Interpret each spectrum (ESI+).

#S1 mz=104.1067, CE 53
strong (>30%): 58.0656 [C3H8N+ loss of C2H6O] 60.0812 [C3H10N+ loss of C2H4O] 104.1073 [C5H14NO+ precursor]
weak (<5%): 55.9929 59.0733 61.0111
Assignment: Tentatively Choline, C[N+](C)(C)CCO (C5H14NO, [M]+). Class: Organonitrogen compounds. Estimated probability 0.59. Retention 13.6 min.
Structure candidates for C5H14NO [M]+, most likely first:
  Choline, C[N+](C)(C)CCO, p=0.59
  not listed, p=0.41

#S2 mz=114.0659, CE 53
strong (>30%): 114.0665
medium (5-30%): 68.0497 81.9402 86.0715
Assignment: Likely formula C4H7N3O ([M+H]+, ion C4H8N3O+). Retention 13.6 min.

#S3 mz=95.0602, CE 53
strong (>30%): 54.0344 [C3H4N+ loss of C2H3N]
weak (<5%): 55.0422 79.6938 95.0607 [C5H7N2+ precursor]
Assignment: Ion formula C5H7N2+; adduct and structure open. Estimated probability 1.00. Retention 13.5 min.

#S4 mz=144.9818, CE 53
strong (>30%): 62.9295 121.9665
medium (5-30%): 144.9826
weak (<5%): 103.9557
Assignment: Likely inorganic or metal-containing ion. Estimated probability 0.80. Retention 13.7 min.

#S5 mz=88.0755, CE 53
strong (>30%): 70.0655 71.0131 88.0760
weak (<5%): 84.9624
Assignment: Likely formula C4H9NO ([M+H]+, ion C4H10NO+). Retention 13.5 min.

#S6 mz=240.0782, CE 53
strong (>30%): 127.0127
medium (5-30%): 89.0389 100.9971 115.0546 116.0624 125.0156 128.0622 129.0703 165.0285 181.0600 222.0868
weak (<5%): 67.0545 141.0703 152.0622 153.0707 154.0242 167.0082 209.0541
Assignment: Ion formula probably C12H15ClNO2+. The call may need more than this one scan. Much of the strong signal is not assigned to this ion. The spectrum may be mixed. Retention 13.5 min.

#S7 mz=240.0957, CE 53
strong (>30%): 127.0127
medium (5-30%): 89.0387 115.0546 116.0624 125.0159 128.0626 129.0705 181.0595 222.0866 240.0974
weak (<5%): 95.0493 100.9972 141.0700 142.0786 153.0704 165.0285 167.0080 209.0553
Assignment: Ion formula C13H17ClNO+; adduct and structure open. What was isolated is the M+2 isotope of that ion. Retention 13.7 min.

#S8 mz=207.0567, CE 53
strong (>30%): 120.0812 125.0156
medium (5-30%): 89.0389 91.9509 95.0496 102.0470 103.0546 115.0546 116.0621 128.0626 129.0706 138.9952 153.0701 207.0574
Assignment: Formula: undetermined. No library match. Retention 13.5 min.

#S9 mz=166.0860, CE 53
strong (>30%): 89.0389 [C7H5+ loss of C2H7NO2] 103.0546 [C8H7+ loss of CH5NO2] 120.0812 [C8H10N+ loss of CH2O2] 125.0157
medium (5-30%): 68.0880 90.0467 [C7H6+•] 91.0545 [C7H7+ loss of C2H5NO2] 93.0701 [C7H9+ loss of C2H3NO2] 98.9998 113.0047
Assignment: Ion formula C9H12NO2+; adduct and structure open. Estimated probability 1.00. Retention 13.5 min.

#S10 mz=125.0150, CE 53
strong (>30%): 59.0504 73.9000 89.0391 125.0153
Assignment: Ion formula probably C7H6Cl+. This scan alone may not settle the call. Retention 13.5 min.

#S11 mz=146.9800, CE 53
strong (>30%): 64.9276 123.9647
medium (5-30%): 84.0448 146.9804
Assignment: Likely inorganic or metal-containing ion. This scan alone may not settle the call. Estimated probability 0.78. Retention 13.6 min.

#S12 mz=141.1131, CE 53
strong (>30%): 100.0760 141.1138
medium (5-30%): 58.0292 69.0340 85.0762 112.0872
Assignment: Ion formula C6H13N4+; adduct and structure open. Much of the strong signal is not assigned to this ion. Retention 13.6 min.

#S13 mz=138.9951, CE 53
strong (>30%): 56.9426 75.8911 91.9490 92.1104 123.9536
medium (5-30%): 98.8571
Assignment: Likely inorganic or metal-containing ion. Estimated probability 0.80. Retention 13.6 min.

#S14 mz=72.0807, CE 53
strong (>30%): 55.0548 [C4H7+ loss of NH3] 57.0578 72.0811 [C4H10N+ precursor]
medium (5-30%): 56.0499 [C3H6N+ loss of CH4]
weak (<5%): 62.2855 65.7052
Assignment: Likely formula C4H9N ([M+H]+, ion C4H10N+). Estimated probability 0.85. Retention 13.7 min.

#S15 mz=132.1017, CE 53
strong (>30%): 86.0967 [C5H12N+ loss of CH2O2]
medium (5-30%): 57.0578 68.0497 [C4H6N+ loss of C2H8O2] 69.0701 [C5H9+ loss of CH5NO2] 86.0602 [C4H8NO+ loss of C2H6O] 90.0552 [C3H8NO2+ loss of C3H6] 132.1024 [C6H14NO2+ precursor]
weak (<5%): 58.0660 66.9910 90.8874
Assignment: [M+H]+ of C6H13NO2; a weak lead is Isoleucine, CCC(C)C(N)C(=O)O or something close to it. Class: Carboxylic acids and derivatives. Estimated probability 0.52. Retention 13.6 min.
Structure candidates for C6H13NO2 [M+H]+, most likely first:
  Isoleucine, CCC(C)C(N)C(=O)O, p=0.26
  Leucine, CC(C)CC(N)C(=O)O, p=0.09
  Norleucine, CCCCC(N)C(=O)O, p=0.03
  not listed, p=0.62

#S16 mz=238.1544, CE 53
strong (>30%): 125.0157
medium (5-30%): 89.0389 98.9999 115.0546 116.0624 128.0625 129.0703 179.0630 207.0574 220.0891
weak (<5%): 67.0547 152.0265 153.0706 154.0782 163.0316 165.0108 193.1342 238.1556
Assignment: Formula: undetermined. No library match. The spectrum may be mixed. Retention 13.5 min.

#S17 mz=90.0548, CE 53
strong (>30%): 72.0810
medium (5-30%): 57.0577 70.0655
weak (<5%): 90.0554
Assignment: Ion formula C3H8NO2+; adduct and structure open. Much of the strong signal is not assigned to this ion. Retention 13.7 min.

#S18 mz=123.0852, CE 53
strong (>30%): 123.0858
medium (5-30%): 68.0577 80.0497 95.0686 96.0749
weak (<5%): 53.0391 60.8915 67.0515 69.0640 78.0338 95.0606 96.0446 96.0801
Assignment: Losses from the precursor: HCN to 96.0749. Formula: undetermined. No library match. Retention 13.6 min.

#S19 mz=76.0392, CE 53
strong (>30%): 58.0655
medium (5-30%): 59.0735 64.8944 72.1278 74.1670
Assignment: Ion formula C2H6NO2+; adduct and structure open. Much of the strong signal is not assigned to this ion. Retention 13.7 min.

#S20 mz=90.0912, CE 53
strong (>30%): 72.0811 [C4H10N+ loss of H2O] 90.0916 [C4H12NO+ precursor]
medium (5-30%): 70.0654
weak (<5%): 51.0265 57.0579
Assignment: Tentatively Dimethylethanolamine, CN(C)CCO (C4H11NO, [M+H]+). Class: Organonitrogen compounds. Estimated probability 0.58. The spectrum may be mixed. Retention 13.6 min.
Structure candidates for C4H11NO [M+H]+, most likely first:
  Dimethylethanolamine, CN(C)CCO, p=0.58
  not listed, p=0.42

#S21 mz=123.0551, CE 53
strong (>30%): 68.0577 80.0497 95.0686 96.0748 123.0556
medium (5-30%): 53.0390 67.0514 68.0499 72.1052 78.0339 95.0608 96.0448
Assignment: Ion formula C6H7N2O+; adduct and structure open. The spectrum may be mixed. Retention 13.6 min.

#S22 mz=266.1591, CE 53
strong (>30%): 60.0811 [C3H10N+] 91.9501 104.1073 [C5H14NO+] 266.1602 [C11H24NO6+ precursor]
Assignment: [M]+ of C11H24NO6; a weak lead is C[N+](C)(C)CCOC1OC(CO)C(O)C(O)C1O or something close to it. Class: Organooxygen compounds. Estimated probability 0.51. Retention 13.5 min.
Structure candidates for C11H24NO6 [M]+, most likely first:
  C[N+](C)(C)CCOC1OC(CO)C(O)C(O)C1O, p=0.45
  C[N+](C)(C)CCOCC1OC(O)C(O)C(O)C1O, p=0.05
  not listed, p=0.50

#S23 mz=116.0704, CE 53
strong (>30%): 70.0655 [C4H8N+ loss of CH2O2]
medium (5-30%): 116.0710 [C5H10NO2+ precursor]
weak (<5%): 71.0131
Assignment: Likely formula C5H9NO2 ([M+H]+, ion C5H10NO2+). Class: Carboxylic acids and derivatives. Estimated probability 0.79. Retention 13.6 min.
Structure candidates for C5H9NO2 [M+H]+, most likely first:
  Proline, O=C(O)C1CCCN1, p=0.34
  not listed, p=0.66

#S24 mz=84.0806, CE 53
strong (>30%): 56.0499 [C3H6N+ loss of C2H4] 84.0811 [C5H10N+ precursor]
medium (5-30%): 58.0093
Assignment: Likely formula C5H9N ([M+H]+, ion C5H10N+). This scan alone may not settle the call. Estimated probability 0.75. The spectrum may be mixed. Retention 13.5 min.
Structure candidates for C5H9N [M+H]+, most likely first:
  Pentanenitrile, CCCCC#N, p=0.29
  2-Methylbutyronitrile, CCC(C)C#N, p=0.05
  1-methyl-1-azaspiro[2.2]pentane, CN1CC12CC2, p=0.03
  not listed, p=0.63

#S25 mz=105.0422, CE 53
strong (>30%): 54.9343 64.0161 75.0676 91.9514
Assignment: Ion formula C4H6N2Na+; adduct and structure open. This ion alone may not settle the call. Retention 13.7 min.

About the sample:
Source: Rattus norvegicus
Mass spectrometer: Thermo Q Exactive Orbitrap
Health: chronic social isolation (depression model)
Material: serum
Treatment: vehicle (saline)
Time: 3 weeks treatment
Run details: chromatography: HILIC; SeQuant ZIC-HILIC (150 x 2.1mm,5um); group: Chronic social isolation
Project: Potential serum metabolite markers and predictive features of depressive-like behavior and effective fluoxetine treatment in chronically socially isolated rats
